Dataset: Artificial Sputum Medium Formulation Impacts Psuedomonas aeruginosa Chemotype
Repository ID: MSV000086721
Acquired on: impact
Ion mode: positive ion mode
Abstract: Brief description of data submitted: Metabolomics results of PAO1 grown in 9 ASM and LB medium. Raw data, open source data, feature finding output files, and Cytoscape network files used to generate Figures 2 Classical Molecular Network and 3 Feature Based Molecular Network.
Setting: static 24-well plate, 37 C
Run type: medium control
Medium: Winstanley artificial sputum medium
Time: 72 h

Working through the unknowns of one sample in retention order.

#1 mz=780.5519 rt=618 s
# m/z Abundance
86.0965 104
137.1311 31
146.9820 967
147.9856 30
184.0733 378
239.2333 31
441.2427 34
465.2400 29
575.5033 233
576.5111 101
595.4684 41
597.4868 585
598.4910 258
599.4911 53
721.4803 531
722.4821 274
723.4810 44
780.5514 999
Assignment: Ion C42H80NNaO8P+, likely [M+Na]+ of C42H80NO8P; structure open. Class: Glycerophospholipids. Estimated probability 0.74.
Assigned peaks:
m/z 780.5514 precursor
m/z 722.4821 C39H72NaO8P+•
m/z 721.4803 C39H71NaO8P+
m/z 146.9820 C2H5NaO4P+
m/z 86.0965 C5H12N+

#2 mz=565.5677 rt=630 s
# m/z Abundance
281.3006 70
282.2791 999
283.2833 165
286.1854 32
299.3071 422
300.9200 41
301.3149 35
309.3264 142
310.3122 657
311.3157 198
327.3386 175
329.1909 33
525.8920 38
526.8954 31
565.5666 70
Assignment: Ion formula C36H73N2O2+; adduct and structure open. This scan alone may not settle the call.

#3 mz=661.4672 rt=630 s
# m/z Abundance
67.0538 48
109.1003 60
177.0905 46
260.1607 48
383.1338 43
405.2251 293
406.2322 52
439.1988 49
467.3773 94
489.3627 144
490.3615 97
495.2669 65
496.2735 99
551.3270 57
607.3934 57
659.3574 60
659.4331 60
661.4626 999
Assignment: Ion formula probably C37H66NaO8+. This scan alone may not settle the call.
